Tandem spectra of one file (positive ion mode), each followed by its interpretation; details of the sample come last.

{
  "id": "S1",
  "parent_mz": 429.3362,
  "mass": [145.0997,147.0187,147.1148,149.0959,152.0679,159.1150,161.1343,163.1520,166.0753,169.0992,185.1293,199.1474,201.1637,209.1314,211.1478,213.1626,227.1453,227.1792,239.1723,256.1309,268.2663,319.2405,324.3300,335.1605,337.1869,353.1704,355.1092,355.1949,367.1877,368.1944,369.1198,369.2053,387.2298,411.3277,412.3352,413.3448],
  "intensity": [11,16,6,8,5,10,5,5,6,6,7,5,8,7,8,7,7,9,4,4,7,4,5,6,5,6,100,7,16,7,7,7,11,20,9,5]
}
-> Best ion formula, uncertain: C28H45O3+. Much of the strong signal is not assigned to this ion. Elutes at 179 s.

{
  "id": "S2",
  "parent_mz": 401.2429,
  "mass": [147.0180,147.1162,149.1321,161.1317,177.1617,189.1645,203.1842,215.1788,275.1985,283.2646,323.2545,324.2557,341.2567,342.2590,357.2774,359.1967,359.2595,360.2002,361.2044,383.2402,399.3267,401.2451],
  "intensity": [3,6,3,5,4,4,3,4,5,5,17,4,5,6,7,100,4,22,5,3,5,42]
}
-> Small ions: 161.1317 C12H17+, 147.1162 C11H15+. No confident formula. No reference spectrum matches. Elutes at 186 s.

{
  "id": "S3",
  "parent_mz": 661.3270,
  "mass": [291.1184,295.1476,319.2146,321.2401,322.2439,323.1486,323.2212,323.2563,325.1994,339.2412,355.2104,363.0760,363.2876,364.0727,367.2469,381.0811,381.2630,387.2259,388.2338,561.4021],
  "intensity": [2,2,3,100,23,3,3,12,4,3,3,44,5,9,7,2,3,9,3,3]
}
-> Tentative formulas, best first: C33H49N4O8S+ 0.08. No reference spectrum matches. Elutes at 165 s.

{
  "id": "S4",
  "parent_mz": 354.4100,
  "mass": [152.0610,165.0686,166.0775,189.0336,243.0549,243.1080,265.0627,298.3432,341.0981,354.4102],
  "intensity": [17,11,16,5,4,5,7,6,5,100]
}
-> Best ion formula, uncertain: C24H52N+. Elutes at 139 s.

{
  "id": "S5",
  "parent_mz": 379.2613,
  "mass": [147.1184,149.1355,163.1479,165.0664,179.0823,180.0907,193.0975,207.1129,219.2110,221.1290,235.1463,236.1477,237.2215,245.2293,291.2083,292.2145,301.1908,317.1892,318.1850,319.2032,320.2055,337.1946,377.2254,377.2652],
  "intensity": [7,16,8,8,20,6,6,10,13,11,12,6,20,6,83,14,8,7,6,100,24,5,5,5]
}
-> Small ions: 163.1479 C12H19+. Tentative formulas, best first: C19H40O5P+ 0.34. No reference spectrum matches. Elutes at 158 s.

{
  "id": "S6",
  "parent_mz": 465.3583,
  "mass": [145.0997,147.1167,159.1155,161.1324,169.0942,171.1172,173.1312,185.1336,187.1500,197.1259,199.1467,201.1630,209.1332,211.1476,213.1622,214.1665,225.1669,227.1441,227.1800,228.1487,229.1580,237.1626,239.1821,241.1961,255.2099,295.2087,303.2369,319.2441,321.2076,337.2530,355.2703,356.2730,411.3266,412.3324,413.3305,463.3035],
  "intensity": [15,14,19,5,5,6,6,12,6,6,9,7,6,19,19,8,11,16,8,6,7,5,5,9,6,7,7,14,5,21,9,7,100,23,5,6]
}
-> Best ion formula, uncertain: C28H49O5+. This ion alone may not settle the call. Elutes at 182 s.

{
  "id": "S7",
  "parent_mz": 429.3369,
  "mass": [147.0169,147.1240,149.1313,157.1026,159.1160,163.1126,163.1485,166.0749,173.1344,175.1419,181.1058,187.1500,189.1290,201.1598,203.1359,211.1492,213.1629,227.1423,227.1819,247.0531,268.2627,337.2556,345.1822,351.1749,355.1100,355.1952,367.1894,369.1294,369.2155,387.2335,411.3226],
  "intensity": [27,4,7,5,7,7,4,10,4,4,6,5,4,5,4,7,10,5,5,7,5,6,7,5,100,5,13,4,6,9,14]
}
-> Best ion formula, uncertain: C28H45O3+. Much of the strong signal is not assigned to this ion. Elutes at 177 s.

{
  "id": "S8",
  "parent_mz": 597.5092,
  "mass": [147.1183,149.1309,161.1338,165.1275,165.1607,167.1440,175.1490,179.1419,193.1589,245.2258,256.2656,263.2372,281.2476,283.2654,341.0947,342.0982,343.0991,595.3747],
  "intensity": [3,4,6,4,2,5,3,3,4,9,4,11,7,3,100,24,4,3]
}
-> Composition C36H69O6+; not identified further. This scan alone may not settle the call. Much of the strong signal is not assigned to this ion. Elutes at 171 s.

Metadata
Acquired on: maXis
Preparation in this study: Chemically synthesized acyl ester mixtures; LC-MS/MS on Bruker maXis HD Q-ToF, Kinetex polar C18 column, water/acetonitrile with 0.1% formic acid gradient, positive mode.
Material: synthetic acyl ester mixture with fatty acid C16:0
Method: LC-MS/MS, maXis Q-ToF, positive mode
Run type: standard
Data set: Synthetic mixtures of acyl esters
